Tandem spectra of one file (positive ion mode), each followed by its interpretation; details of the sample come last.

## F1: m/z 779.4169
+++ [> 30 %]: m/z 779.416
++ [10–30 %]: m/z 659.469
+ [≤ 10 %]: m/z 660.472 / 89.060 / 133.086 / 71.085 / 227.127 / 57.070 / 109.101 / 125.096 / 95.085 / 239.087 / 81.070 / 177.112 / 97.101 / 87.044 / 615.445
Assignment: Small ions: 133.086 C6H13O3+, 125.096 C8H13O+, 109.101 C8H13+, 95.085 C7H11+, 89.060 C4H9O2+, 71.085 C5H11+, 57.070 C4H9+. Formula: undetermined. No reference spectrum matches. Retention 463 s.

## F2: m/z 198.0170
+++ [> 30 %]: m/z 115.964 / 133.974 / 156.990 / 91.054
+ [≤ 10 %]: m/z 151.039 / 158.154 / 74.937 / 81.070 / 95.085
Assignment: Formula: undetermined. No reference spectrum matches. Retention 467 s.

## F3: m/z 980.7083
+++ [> 30 %]: m/z 89.060 [C4H9O2+] / 133.086 [C6H13O3+]
++ [10–30 %]: m/z 177.112 [C8H17O4+] / 71.085 [C5H11+] / 87.044 [C4H7O2+] / 85.101 [C6H13+] / 117.091 [C6H13O2+]
+ [≤ 10 %]: m/z 73.065 [C4H9O+] / 285.277 [C18H37O2+] / 980.695 / 130.086 / 131.070 [C6H11O3+] / 97.101 [C7H13+]
Assignment: Tentatively CCCCCCCCCCCCCCOCCOCCOCCOCCOCCOCCOCCOCCOCCOCCOCCOCCOCCOCCOCCOCCOCCO or a related isomer (C48H98O18, [M+NH4]+). Estimated probability 0.51. Retention 469 s.
Structure candidates for C48H98O18 [M+NH4]+, most likely first: CCCCCCCCCCCCCCOCCOCCOCCOCCOCCOCCOCCOCCOCCOCCOCCOCCOCCOCCOCCOCCOCCO (30%); not listed (70%)

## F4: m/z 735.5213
+++ [> 30 %]: m/z 735.521 [C37H76NaO12+ precursor]
+ [≤ 10 %]: m/z 615.442 [C32H64NaO9+] / 89.060 [C4H9O2+] / 547.363 / 717.453 / 211.094 / 227.127 [C12H19O4+] / 437.212 / 133.086 [C6H13O3+] / 616.446 / 59.049 [C3H7O+]
Assignment: Best ion formula, uncertain: C37H76NaO12+. This scan alone may not settle the call. Estimated probability 0.73. Retention 470 s.
Structure candidates for C37H76O12 [M+Na]+, most likely first: CCCCCCCCCCCCCCCOCCOCCOCCOCCOCCOCCOCCOCCOCCOCCOCCO (24%); not listed (76%)

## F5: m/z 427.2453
+++ [> 30 %]: m/z 427.245 [C24H36NaO5+ precursor]
+ [≤ 10 %]: m/z 315.157 [C17H24NaO4+] / 167.104 [C8H16NaO2+] / 95.085 [C7H11+] / 81.070 [C6H9+] / 71.086 [C5H11+] / 315.120 [C16H20NaO5+] / 109.101 [C8H13+] / 189.016 [C8H6NaO4+] / 57.070 [C4H9+] / 301.141 [C16H22NaO4+] / 83.085 [C6H11+] / 89.060 / 69.070 [C5H9+] / 101.060 [C5H9O2+] / 111.044 [C6H7O2+] / 171.005 / 324.325 / 153.089 [C7H14NaO2+] / 107.085 [C8H11+] / 97.101 [C7H13+] / 85.101 [C6H13+] / 121.101 [C9H13+] / 129.054 [C6H9O3+] / 123.117 [C9H15+] / 93.070 [C7H9+] / 135.116 [C10H15+] / 301.104 [C15H18NaO5+] / 83.049 [C5H7O+] / 151.097 [C6H15O4+] / 67.054 [C5H7+] / 55.054 [C4H7+] / 113.096 [C7H13O+] / 109.065 [C7H9O+] / 119.085 [C9H11+] / 145.101 [C11H13+]
Assignment: Ion C24H36NaO5+, likely [M+Na]+ of C24H36O5; structure open. Class: Benzene and substituted derivatives. This scan alone may not settle the call. Estimated probability 0.90. Retention 474 s.
Structure candidates for C24H36O5 [M+Na]+, most likely first: CCCCC(CC)COC(=O)c1ccccc1C(=O)OCC(CC)CCC(C)=O (in silico) (8%); 2-O-octanoyl 1-O-octyl benzene-1,2-dicarboxylate, CCCCCCCCOC(=O)c1ccccc1C(=O)OC(=O)CCCCCCC (4%); not listed (88%)

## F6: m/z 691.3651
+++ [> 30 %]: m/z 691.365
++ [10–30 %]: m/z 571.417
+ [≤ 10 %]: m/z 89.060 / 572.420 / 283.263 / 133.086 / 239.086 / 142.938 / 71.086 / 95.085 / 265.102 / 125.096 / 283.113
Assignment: Small ions: 133.086 C6H13O3+, 89.060 C4H9O2+, 71.086 C5H11+. Formula: undetermined. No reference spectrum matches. Retention 462 s.

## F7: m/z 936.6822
+++ [> 30 %]: m/z 89.060 [C4H9O2+] / 133.086 [C6H13O3+]
++ [10–30 %]: m/z 71.085 [C5H11+] / 177.112 [C8H17O4+] / 87.044 [C4H7O2+] / 85.101 [C6H13+] / 117.091 [C6H13O2+]
+ [≤ 10 %]: m/z 130.086 / 73.065 [C4H9O+] / 285.278 [C18H37O2+] / 97.101 [C7H13+] / 131.070 [C6H11O3+] / 221.138 [C10H21O5+]
Assignment: Tentatively CCCCCCCCCCCCCCOCCOCCOCCOCCOCCOCCOCCOCCOCCOCCOCCOCCOCCOCCOCCOCCO or a related isomer (C46H94O17, [M+NH4]+). Class: Organooxygen compounds. Estimated probability 0.52. Retention 470 s.
Structure candidates for C46H94O17 [M+NH4]+, most likely first: CCCCCCCCCCCCCCOCCOCCOCCOCCOCCOCCOCCOCCOCCOCCOCCOCCOCCOCCOCCOCCO (41%); not listed (59%)

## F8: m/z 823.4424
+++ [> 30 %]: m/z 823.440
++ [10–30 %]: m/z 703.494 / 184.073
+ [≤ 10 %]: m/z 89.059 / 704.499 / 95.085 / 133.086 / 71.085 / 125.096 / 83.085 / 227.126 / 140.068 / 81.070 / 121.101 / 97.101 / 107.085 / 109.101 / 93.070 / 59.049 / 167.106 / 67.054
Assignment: Small ions: 133.086 C6H13O3+, 125.096 C8H13O+, 121.101 C9H13+, 109.101 C8H13+, 107.085 C8H11+, 97.101 C7H13+, 95.085 C7H11+, 93.070 C7H9+, 89.059 C4H9O2+, 83.085 C6H11+, 81.070 C6H9+, 71.085 C5H11+. Formula: undetermined. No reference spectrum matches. Retention 466 s.

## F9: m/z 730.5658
+++ [> 30 %]: m/z 59.049 [C3H7O+]
++ [10–30 %]: m/z 173.153 [C10H21O2+] / 115.112 [C7H15O+] / 57.070 [C4H9+]
+ [≤ 10 %]: m/z 117.091 [C6H13O2+] / 231.195 [C13H27O3+]
Assignment: Ion C37H80NO12+, likely [M+NH4]+ of C37H76O12; structure open. Class: Organooxygen compounds. Estimated probability 0.88. Retention 471 s.
Structure candidates for C37H76O12 [M+NH4]+, most likely first: CCCCOCC(C)OCC(C)OCC(C)OCC(C)OCC(C)OCC(C)OCC(C)OCC(C)OCC(C)OCC(C)OCC(C)O (35%); CCCCOC(C)COC(C)COC(C)COC(C)COC(C)COC(C)COC(C)COC(C)COC(C)COC(C)COC(C)CO (20%); CCCCOCCCOCCCOCCCOCCCOCCCOCCCOCCCOCCCOCCCOCCCOCCCO (3%); not listed (42%)

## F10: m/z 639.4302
+++ [> 30 %]: m/z 100.112 [C6H14N+] / 611.436 [C32H59N4O7+ (loss of CO)] / 327.227 [C17H31N2O4+]
++ [10–30 %]: m/z 299.232 [C16H31N2O3+] / 639.433 [C33H59N4O8+ precursor] / 86.096 [C5H12N+] / 228.159 [C12H22NO3+] / 72.081 [C4H10N+] / 285.217 [C15H29N2O3+]
+ [≤ 10 %]: m/z 458.322 [C23H44N3O6+] / 612.440 / 440.311 [C23H42N3O5+] / 146.117 [C7H16NO2+] / 172.133 [C9H18NO2+]
Assignment: Best ion formula, uncertain: C33H59N4O8+. This scan alone may not settle the call. Estimated probability 0.62. Retention 462 s.
Structure candidates for C33H58N4O8 [M+H]+, most likely first: Sporidesmolide-I, CC(C)CC1N=C(O)C(C(C)C)N=C(O)C(C(C)C)OC(=O)C(CC(C)C)N(C)C(=O)C(C(C)C)N=C(O)C(C(C)C)OC1=O (18%); CC(C)CC1NC(=O)C(C(C)C)NC(=O)CC(C)COC(=O)C(CC(C)C)N(C)C(=O)C(C(C)C)NC(=O)C(C(C)C)OC1=O (8%); not listed (74%)

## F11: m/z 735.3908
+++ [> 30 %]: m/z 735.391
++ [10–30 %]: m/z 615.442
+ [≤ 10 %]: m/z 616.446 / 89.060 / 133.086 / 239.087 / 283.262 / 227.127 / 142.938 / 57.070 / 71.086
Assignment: Small ions: 133.086 C6H13O3+, 89.060 C4H9O2+. Formula: undetermined. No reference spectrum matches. Retention 463 s.

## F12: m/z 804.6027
+++ [> 30 %]: m/z 89.060 [C4H9O2+] / 133.086 [C6H13O3+]
++ [10–30 %]: m/z 177.112 [C8H17O4+] / 87.044 [C4H7O2+] / 591.358 [C26H55O14+]
+ [≤ 10 %]: m/z 130.086 / 71.086 [C5H11+] / 221.138 [C10H21O5+] / 131.070 [C6H11O3+] / 85.101 [C6H13+] / 57.070 [C4H9+]
Assignment: Best ion formula, uncertain: C40H86NO14+. Class: Organooxygen compounds. Estimated probability 0.50. Retention 468 s.
Structure candidates for C40H82O14 [M+NH4]+, most likely first: CCCCCCCCCCCCCCOCCOCCOCCOCCOCCOCCOCCOCCOCCOCCOCCOCCOCCO (42%); not listed (58%)

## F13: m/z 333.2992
+++ [> 30 %]: m/z 89.060 / 57.070 [C4H9+] / 71.085 [C5H11+] / 151.096 [C6H15O4+]
++ [10–30 %]: m/z 85.101 [C6H13+] / 133.086
+ [≤ 10 %]: m/z 130.086 / 107.070 [C4H11O3+]
Assignment: Tentatively 2-[2-(2-tridecoxyethoxy)ethoxy]ethanol, CCCCCCCCCCCCCOCCOCCOCCO or a related isomer (C19H40O4, [M+H]+). Class: Organooxygen compounds. Estimated probability 0.65. Retention 464 s.
Structure candidates for C19H40O4 [M+H]+, most likely first: 2-[2-(2-tridecoxyethoxy)ethoxy]ethanol, CCCCCCCCCCCCCOCCOCCOCCO (65%); 2-[2-[2-(11-methyldodecoxy)ethoxy]ethoxy]ethanol, CC(C)CCCCCCCCCCOCCOCCOCCO (4%); not listed (31%)

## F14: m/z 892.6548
+++ [> 30 %]: m/z 89.060 [C4H9O2+] / 133.086 [C6H13O3+]
++ [10–30 %]: m/z 71.085 [C5H11+] / 177.112 [C8H17O4+] / 85.101 [C6H13+] / 87.044 [C4H7O2+] / 117.091 [C6H13O2+]
+ [≤ 10 %]: m/z 73.065 [C4H9O+] / 130.086 / 285.278 [C18H37O2+] / 97.101 [C7H13+] / 131.070 [C6H11O3+] / 329.305 [C20H41O3+] / 221.138 [C10H21O5+]
Assignment: Tentatively CCCCCCCCCCCCCCOCCOCCOCCOCCOCCOCCOCCOCCOCCOCCOCCOCCOCCOCCOCCO or a related isomer (C44H90O16, [M+NH4]+). Estimated probability 0.52. Retention 471 s.
Structure candidates for C44H90O16 [M+NH4]+, most likely first: CCCCCCCCCCCCCCOCCOCCOCCOCCOCCOCCOCCOCCOCCOCCOCCOCCOCCOCCOCCO (33%); not listed (67%)

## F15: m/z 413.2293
+++ [> 30 %]: m/z 413.231 [C23H34NaO5+ precursor]
++ [10–30 %]: m/z 315.156 [C17H24NaO4+ (loss of C6H10O)] / 329.172 [C18H26NaO4+ (loss of C5H8O)] / 148.060 / 130.050
+ [≤ 10 %]: m/z 95.085 [C7H11+] / 81.070 [C6H9+] / 109.101 [C8H13+] / 57.070 [C4H9+] / 171.005 / 83.085 [C6H11+] / 71.086 [C5H11+] / 97.101 [C7H13+] / 99.080 [C6H11O+] / 69.070 [C5H9+] / 84.044 / 121.101 [C9H13+] / 102.055 / 189.016 [C8H6NaO4+] / 123.117 [C9H15+] / 93.070 [C7H9+] / 55.055 [C4H7+] / 107.086 [C8H11+] / 135.117 [C10H15+] / 316.162 / 149.133 [C11H17+] / 125.096 [C8H13O+] / 87.044 [C4H7O2+] / 67.054 [C5H7+] / 119.085 [C9H11+] / 147.117 [C11H15+] / 133.101 [C10H13+] / 85.065 [C5H9O+] / 159.117 [C12H15+] / 101.060 [C5H9O2+] / 83.049 [C5H7O+]
Assignment: Best ion formula, uncertain: C23H34NaO5+. Another ion of the same compound would help confirm this. Estimated probability 0.64. Retention 467 s.

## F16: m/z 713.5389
+++ [> 30 %]: m/z 59.049 [C3H7O+]
++ [10–30 %]: m/z 173.153 [C10H21O2+] / 115.112 [C7H15O+] / 57.070 [C4H9+]
+ [≤ 10 %]: m/z 117.091 [C6H13O2+] / 633.453
Assignment: Ion C37H77O12+, likely [M+H]+ of C37H76O12; structure open. Class: Organooxygen compounds. Estimated probability 0.77. Retention 471 s.
Structure candidates for C37H76O12 [M+H]+, most likely first: CCCCOC(C)COC(C)COC(C)COC(C)COC(C)COC(C)COC(C)COC(C)COC(C)COC(C)COC(C)CO (24%); CCCCOCC(C)OCC(C)OCC(C)OCC(C)OCC(C)OCC(C)OCC(C)OCC(C)OCC(C)OCC(C)OCC(C)O (19%); not listed (57%)

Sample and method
Source given for the study: built environment
Acquired on: Q Exactive
Study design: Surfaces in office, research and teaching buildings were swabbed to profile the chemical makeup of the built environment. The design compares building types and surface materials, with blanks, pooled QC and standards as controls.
Extract: 50% ethanol
Surface location: couch_Rarmrest
Setting: teaching building
Method: C18 positive ESI Q Exactive Plus
Material: wood surface swab
Dataset: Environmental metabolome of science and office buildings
Tags: built environment
